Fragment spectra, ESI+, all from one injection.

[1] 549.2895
{"mz": [73.0292, 87.0447, 89.0603, 90.0636, 105.0339, 113.0601, 114.0633, 115.0393, 133.0861, 181.1221, 225.1120, 549.2879], "intensity": [17, 18, 100, 5, 7, 40, 5, 4, 30, 4, 13, 74], "ann": ["C3H5O2+", "C4H7O2+", "C4H9O2+", "", "C7H5O+", "C6H9O2+", "", "C5H7O3+", "", "", "", "precursor"]}
Assignment: Tentative composition C24H46NaO12+. This ion alone may not settle the call. Estimated probability 0.56. It comes off at 357 s.

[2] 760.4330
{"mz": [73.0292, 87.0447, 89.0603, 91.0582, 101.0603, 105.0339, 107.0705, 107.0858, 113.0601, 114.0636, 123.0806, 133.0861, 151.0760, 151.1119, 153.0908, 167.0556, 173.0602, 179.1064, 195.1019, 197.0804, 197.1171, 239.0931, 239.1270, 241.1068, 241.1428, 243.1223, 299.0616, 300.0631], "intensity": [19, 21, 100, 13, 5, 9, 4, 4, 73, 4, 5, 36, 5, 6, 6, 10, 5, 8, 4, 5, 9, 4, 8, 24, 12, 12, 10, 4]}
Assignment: Low-mass fragments fit 89.0603 C4H9O2+, 87.0447 C4H7O2+, 73.0292 C3H5O2+. Often a marker: 89.0603 (polyethylene glycol unit); isomers are possible. It comes off at 357 s.

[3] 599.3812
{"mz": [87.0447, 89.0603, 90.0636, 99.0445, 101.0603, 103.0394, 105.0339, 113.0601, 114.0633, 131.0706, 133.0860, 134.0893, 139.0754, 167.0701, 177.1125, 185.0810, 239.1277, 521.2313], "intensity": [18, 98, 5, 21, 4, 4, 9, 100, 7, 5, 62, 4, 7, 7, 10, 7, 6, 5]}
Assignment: Low-mass fragments fit 89.0603 C4H9O2+, 87.0447 C4H7O2+. Often a marker: 89.0603 (polyethylene glycol unit); isomers are possible. Candidate ion formulas, none certain: C32H55O10+, score 0.13. It comes off at 358 s.

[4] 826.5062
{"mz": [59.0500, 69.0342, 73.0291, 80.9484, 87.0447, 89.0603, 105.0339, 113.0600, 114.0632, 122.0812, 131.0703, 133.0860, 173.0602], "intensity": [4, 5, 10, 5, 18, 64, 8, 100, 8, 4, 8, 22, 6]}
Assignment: Low-mass fragments fit 89.0603 C4H9O2+, 87.0447 C4H7O2+, 73.0291 C3H5O2+. Often a marker: 89.0603 (polyethylene glycol unit); isomers are possible. It comes off at 358 s.

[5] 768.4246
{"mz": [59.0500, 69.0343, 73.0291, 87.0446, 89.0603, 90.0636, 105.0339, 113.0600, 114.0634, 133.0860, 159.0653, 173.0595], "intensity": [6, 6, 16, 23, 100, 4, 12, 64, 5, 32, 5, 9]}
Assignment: Low-mass fragments fit 89.0603 C4H9O2+, 87.0446 C4H7O2+, 73.0291 C3H5O2+, 59.0500 C3H7O+. Often a marker: 89.0603 (polyethylene glycol unit); isomers are possible. It comes off at 358 s.

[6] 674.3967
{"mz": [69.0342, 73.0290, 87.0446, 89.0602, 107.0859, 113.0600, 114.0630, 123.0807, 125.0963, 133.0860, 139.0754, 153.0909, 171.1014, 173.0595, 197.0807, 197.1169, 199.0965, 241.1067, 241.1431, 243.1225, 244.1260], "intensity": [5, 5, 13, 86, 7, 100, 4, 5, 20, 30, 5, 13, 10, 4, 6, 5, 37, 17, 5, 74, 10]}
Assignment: Low-mass fragments fit 89.0602 C4H9O2+, 87.0446 C4H7O2+. Often a marker: 89.0602 (polyethylene glycol unit); isomers are possible. Candidate ion formulas, none certain: C30H60NO15+, score 0.08. It comes off at 359 s.

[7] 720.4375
{"mz": [69.0343, 73.0291, 87.0447, 89.0603, 105.0340, 113.0600, 114.0633, 125.0963, 133.0861, 139.0754, 153.0909, 199.0964, 243.1226, 244.1257], "intensity": [7, 7, 11, 54, 5, 100, 8, 6, 19, 5, 5, 10, 25, 5], "ann": ["C4H5O+", "C3H5O2+", "C4H7O2+", "C4H9O2+", "C7H5O+", "C6H9O2+", "", "C8H13O+", "", "C8H11O2+", "C9H13O2+", "C10H15O4+", "C12H19O5+", ""]}
Assignment: C32H66NO16+; most likely C32H62O16 as [M+NH4]+. No structure assigned. Estimated probability 0.78. It comes off at 360 s.
Structure candidates for C32H62O16 [M+NH4]+, most likely first: 61% C=C(C)C(=O)OCCOCCOCCOCCOCCOCCOCCOCCOCCOCCOCCOCCOCCOCCO | 39% not listed

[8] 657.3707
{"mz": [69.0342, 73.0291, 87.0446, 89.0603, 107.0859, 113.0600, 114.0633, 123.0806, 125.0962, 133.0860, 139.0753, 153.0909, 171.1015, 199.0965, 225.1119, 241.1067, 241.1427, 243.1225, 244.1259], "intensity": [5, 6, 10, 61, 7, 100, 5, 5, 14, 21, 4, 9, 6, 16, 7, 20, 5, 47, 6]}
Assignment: Low-mass fragments fit 89.0603 C4H9O2+, 87.0446 C4H7O2+, 73.0291 C3H5O2+. Often a marker: 89.0603 (polyethylene glycol unit); isomers are possible. Candidate ion formulas, none certain: C30H57O15+, score 0.15. It comes off at 360 s.

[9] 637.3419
{"mz": [69.0342, 73.0291, 87.0446, 89.0603, 90.0636, 105.0339, 107.0707, 113.0600, 114.0633, 133.0860, 173.0597, 179.1063, 225.1117, 637.3397], "intensity": [5, 17, 20, 100, 5, 10, 4, 62, 5, 35, 6, 4, 11, 42], "ann": ["C4H5O+", "C3H5O2+", "C4H7O2+", "C4H9O2+", "", "C7H5O+", "C4H11O3+", "C6H9O2+", "", "", "", "", "", "precursor"]}
Assignment: Tentatively C=C(C)C(=O)OCCOCCOCCOCCOCCOCCOCCOCCOCCOCCOCCOCCO (C28H54O14, [M+Na]+). This ion alone may not settle the call. Estimated probability 0.57. It comes off at 360 s.

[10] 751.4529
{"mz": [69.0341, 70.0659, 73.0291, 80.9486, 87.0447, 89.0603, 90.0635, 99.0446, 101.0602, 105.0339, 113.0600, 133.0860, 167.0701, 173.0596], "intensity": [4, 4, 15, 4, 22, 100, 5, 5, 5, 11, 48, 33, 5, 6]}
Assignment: Low-mass fragments fit 89.0603 C4H9O2+, 87.0447 C4H7O2+, 73.0291 C3H5O2+. Often a marker: 89.0603 (polyethylene glycol unit); isomers are possible. It comes off at 360 s.

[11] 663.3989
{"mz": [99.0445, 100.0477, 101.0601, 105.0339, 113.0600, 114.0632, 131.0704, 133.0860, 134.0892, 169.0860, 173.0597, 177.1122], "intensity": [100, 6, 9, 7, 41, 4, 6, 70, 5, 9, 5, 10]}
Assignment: Candidate ion formulas, none certain: C33H59O13+, score 0.12. It comes off at 361 s.

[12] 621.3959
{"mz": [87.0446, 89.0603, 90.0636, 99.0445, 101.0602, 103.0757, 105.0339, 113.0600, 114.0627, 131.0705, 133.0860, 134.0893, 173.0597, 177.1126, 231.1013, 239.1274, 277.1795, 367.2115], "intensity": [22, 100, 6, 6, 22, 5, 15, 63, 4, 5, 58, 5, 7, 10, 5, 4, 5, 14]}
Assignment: Low-mass fragments fit 89.0603 C4H9O2+, 87.0446 C4H7O2+. Often a marker: 89.0603 (polyethylene glycol unit); isomers are possible. Candidate ion formulas, none certain: C35H57O9+, score 0.08. It comes off at 361 s.

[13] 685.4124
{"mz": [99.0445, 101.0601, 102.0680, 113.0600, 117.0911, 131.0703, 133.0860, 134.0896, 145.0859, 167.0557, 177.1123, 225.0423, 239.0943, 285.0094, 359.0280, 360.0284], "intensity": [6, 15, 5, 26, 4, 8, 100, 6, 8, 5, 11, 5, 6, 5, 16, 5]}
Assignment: Candidate ion formulas, none certain: C36H61O12+, score 0.14. It comes off at 362 s.

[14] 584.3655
{"mz": [73.0292, 87.0447, 89.0603, 99.0445, 105.0339, 109.0652, 113.0600, 133.0861, 151.1117, 153.0910, 169.1223, 177.0908, 179.1067, 195.1016, 197.1172, 198.1205, 199.0963, 239.1275, 241.1072, 241.1432, 242.1466, 243.1226], "intensity": [14, 19, 100, 15, 5, 6, 55, 34, 12, 24, 4, 5, 21, 7, 36, 5, 6, 20, 6, 40, 6, 6], "ann": ["C3H5O2+", "C4H7O2+", "C4H9O2+", "C5H7O2+", "C7H5O+", "C7H9O+", "C6H9O2+", "", "C10H15O+", "C9H13O2+", "C10H17O2+", "C11H13O2+", "C11H15O2+", "C11H15O3+", "C11H17O3+", "", "C10H15O4+", "C13H19O4+", "C12H17O5+", "C13H21O4+", "", "C12H19O5+"]}
Assignment: Tentative composition C27H54NO12+. Estimated probability 0.65. It comes off at 362 s.

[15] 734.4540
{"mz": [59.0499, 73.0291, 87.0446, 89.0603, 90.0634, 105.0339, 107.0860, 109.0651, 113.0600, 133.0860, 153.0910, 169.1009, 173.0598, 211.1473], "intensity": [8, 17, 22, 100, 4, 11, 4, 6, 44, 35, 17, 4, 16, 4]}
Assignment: Low-mass fragments fit 89.0603 C4H9O2+, 87.0446 C4H7O2+, 73.0291 C3H5O2+, 59.0499 C3H7O+. Often a marker: 89.0603 (polyethylene glycol unit); isomers are possible. It comes off at 362 s.

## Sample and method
Organism or sample type: Theonella swinhoei
MS platform: Q Exactive
Strain: yellow chemotype
Project: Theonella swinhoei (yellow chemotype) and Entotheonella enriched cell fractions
